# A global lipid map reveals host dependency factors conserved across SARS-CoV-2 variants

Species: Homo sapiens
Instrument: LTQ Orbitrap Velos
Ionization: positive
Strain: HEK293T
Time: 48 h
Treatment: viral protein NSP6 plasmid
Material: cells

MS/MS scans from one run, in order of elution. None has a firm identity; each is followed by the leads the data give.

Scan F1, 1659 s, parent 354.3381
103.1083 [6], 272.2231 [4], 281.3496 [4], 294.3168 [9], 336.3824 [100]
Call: Tentative composition C22H44NO2+. Much of the strong signal is not assigned to this ion.

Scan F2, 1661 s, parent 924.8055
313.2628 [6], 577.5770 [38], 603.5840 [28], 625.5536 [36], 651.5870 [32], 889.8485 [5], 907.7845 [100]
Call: Composition C59H106NO6+; not identified further. A better scan would help confirm this.

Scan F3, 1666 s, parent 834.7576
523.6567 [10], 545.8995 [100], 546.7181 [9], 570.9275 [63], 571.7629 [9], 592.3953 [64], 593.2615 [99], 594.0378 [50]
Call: Tentative composition C52H100NO6+. A better scan would help confirm this. Much of the strong signal is not assigned to this ion.

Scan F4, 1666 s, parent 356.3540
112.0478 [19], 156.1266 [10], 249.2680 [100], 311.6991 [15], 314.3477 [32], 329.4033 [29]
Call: Tentative composition C22H46NO2+.

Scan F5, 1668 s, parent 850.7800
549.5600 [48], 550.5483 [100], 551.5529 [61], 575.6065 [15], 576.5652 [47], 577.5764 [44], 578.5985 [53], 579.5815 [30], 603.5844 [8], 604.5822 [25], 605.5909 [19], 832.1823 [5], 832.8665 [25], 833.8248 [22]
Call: Tentative composition C53H102NO6+. The selected precursor is its M+2 isotope peak.

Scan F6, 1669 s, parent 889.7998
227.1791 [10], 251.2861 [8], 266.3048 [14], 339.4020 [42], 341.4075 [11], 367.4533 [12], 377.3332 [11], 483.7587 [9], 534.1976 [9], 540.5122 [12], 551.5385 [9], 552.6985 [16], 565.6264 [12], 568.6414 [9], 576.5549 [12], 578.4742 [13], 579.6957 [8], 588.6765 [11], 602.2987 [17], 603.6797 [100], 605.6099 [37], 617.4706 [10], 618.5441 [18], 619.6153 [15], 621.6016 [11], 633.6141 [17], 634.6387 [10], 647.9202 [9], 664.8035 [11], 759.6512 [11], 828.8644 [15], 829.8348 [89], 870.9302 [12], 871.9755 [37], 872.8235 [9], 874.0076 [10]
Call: Tentative composition C55H105N2O6+. This ion alone may not settle the call.

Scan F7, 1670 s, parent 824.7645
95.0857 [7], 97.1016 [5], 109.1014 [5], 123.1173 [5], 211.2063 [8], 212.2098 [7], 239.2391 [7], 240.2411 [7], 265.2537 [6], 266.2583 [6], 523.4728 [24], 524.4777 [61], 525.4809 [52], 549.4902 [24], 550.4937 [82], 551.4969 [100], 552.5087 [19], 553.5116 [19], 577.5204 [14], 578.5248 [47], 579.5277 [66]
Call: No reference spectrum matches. Formula: undetermined. By mass alone: 109.1014 C8H13+, 95.0857 C7H11+.

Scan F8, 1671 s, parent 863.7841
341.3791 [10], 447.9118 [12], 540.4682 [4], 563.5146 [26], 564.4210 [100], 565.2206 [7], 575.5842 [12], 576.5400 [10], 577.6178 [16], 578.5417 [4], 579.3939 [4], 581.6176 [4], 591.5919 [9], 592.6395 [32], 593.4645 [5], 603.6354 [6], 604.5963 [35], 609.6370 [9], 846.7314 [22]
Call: Tentative composition C53H103N2O6+. This ion alone may not settle the call.

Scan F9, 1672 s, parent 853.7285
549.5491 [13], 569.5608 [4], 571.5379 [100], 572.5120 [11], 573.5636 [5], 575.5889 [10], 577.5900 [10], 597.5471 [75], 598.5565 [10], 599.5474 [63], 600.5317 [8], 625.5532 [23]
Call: Composition C53H98NaO6+; not identified further. A better scan would help confirm this.

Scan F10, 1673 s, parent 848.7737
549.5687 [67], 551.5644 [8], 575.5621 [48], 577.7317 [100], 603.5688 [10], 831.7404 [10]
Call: Composition C53H102NO6+; not identified further. A better scan would help confirm this.

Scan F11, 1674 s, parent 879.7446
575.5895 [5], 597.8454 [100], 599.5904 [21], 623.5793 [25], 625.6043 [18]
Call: Composition C55H100NaO6+; not identified further. A better scan would help confirm this.

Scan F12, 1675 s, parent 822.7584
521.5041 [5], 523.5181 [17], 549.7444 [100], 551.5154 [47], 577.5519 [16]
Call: Tentative composition C51H100NO6+. A better scan would help confirm this.

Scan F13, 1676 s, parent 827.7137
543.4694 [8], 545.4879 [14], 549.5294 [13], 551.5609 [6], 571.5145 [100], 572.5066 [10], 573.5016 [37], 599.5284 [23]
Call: Tentative composition C51H96NaO6+. A better scan would help confirm this.

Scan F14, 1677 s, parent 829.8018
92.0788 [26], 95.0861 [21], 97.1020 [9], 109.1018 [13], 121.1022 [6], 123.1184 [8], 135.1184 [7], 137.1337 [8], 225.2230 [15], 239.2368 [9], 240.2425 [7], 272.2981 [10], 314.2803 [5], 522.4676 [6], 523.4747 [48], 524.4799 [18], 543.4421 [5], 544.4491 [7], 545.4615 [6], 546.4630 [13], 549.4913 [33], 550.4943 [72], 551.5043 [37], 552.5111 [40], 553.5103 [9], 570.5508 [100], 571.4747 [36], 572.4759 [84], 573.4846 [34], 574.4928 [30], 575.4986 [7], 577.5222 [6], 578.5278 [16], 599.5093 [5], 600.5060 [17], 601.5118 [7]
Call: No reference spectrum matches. Formula: undetermined. By mass alone: 121.1022 C9H13+, 109.1018 C8H13+, 97.1020 C7H13+, 95.0861 C7H11+.

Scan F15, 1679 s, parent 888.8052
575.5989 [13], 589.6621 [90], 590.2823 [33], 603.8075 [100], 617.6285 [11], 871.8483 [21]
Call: Tentative composition C56H106NO6+. Much of the strong signal is not assigned to this ion.
